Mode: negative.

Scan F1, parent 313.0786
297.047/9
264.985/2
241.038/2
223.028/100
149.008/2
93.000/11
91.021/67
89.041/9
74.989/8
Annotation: Tentative formulas, best first: C14H18ClN2O2S- (score 0.23, explains 72%). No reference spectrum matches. tR 2.2 min.

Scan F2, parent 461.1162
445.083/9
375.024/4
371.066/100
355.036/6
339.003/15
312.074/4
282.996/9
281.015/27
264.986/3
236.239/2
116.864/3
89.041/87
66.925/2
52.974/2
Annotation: Tentative formulas, best first: C25H19ClFN4O2- (score 0.15, explains 81%). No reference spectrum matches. tR 2.4 min.

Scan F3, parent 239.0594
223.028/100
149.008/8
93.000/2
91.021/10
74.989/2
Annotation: Tentative formulas, best first: C11H12ClN2O2- (score 0.19, explains 57%). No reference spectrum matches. tR 2.2 min.

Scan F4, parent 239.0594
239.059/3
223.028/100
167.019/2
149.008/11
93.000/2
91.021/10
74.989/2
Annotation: Tentative formulas, best first: C11H12ClN2O2- (score 0.17, explains 70%). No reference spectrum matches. tR 2.0 min.

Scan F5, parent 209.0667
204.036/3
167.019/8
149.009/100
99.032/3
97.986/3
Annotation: Tentative formulas, best first: C6H8F3N4O- (score 0.83, explains 80%). The first would be C6H9F3N4O as [M-H]-. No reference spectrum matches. tR 2.4 min.

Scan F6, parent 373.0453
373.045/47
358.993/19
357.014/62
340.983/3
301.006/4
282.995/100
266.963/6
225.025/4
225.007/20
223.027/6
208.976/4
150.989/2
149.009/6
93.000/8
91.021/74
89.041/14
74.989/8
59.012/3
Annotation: Tentative formulas, best first: C12H13N4O8S- (score 0.20, explains 79%). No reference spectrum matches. tR 2.3 min.

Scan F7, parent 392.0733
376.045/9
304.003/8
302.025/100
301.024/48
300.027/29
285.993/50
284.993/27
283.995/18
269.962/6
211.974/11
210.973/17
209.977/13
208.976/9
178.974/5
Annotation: Tentative formulas, best first: C17H18N3O4S2- (score 0.10, explains 92%). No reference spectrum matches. tR 2.3 min.

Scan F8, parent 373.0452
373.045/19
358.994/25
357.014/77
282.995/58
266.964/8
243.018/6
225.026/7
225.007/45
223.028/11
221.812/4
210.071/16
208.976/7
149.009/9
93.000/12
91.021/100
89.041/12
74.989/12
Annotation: Tentative formulas, best first: C12H13N4O8S- (score 0.16, explains 81%). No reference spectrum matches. tR 2.0 min.

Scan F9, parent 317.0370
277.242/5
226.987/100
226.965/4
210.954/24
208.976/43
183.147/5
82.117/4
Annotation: Likely inorganic or metal-containing ion. Estimated probability 0.80. tR 2.2 min.

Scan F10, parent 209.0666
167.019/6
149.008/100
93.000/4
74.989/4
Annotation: Tentative formulas, best first: C6H8F3N4O- (score 0.71, explains 72%). The first would be C6H9F3N4O as [M-H]-. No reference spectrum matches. tR 2.3 min.

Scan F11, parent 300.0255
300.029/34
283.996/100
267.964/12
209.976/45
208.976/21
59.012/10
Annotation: Ion formula probably C16H11ClNOS-. A better scan would help confirm this. Estimated probability 0.88. tR 2.3 min.
Assigned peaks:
- m/z 283.996 C15H7ClNOS- (loss of CH4)
- m/z 300.029 C16H11ClNOS- precursor
Possible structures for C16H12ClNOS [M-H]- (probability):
- CC1=C(C(=O)c2ccccc2)Sc2cc(Cl)ccc2N1: 0.07
- (7-chloro-1H-indol-3-yl)-(2-methylsulfanylphenyl)methanone, CSc1ccccc1C(=O)c1c[nH]c2c(Cl)cccc12: 0.04
- (4-chloro-1H-indol-3-yl)-(2-methylsulfanylphenyl)methanone, CSc1ccccc1C(=O)c1c[nH]c2cccc(Cl)c12: 0.03
- not listed: 0.86

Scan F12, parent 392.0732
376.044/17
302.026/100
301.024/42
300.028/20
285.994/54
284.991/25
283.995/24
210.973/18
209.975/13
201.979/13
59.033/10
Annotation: Tentative formulas, best first: C17H18N3O4S2- (score 0.10, explains 94%). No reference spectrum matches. tR 2.1 min.

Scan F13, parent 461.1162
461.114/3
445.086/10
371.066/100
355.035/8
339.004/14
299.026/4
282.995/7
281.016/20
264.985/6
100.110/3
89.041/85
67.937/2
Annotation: Tentative formulas, best first: C25H19ClFN4O2- (score 0.14, explains 93%). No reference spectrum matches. tR 2.1 min.

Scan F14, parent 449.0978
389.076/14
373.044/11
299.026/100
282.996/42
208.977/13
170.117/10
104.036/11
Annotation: Mass differences fit C2H4O2 to 389.076. Fragments with one fitting formula: 104.036 C3H6NO3-. No confident formula. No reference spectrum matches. tR 2.1 min.

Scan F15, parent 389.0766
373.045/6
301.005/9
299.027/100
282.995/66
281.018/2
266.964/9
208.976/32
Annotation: Tentative formulas, best first: C13H17N4O8S- (score 0.08, explains 89%). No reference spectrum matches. tR 2.1 min.

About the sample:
Sample origin: Homo sapiens
MS platform: Thermo Scientific Q Exactive Orbitrap
Preparation in this study: 40 µL CSF extracted with cold MeOH:MeCN:H2O (5:3:2), shaken, centrifuged; supernatant analysed by UHPLC-MS on Q Exactive or Exploris 120, positive and negative modes, metabolomics, lipidomics and oxylipin panels.
Run details: method: lipidomics negative mode; treatment: intracerebroventricular transplantation of allogeneic neural stem cells; clinical group: secondary progressive multiple sclerosis; time: run-in start (before transplantation); material: cerebrospinal fluid
Dataset: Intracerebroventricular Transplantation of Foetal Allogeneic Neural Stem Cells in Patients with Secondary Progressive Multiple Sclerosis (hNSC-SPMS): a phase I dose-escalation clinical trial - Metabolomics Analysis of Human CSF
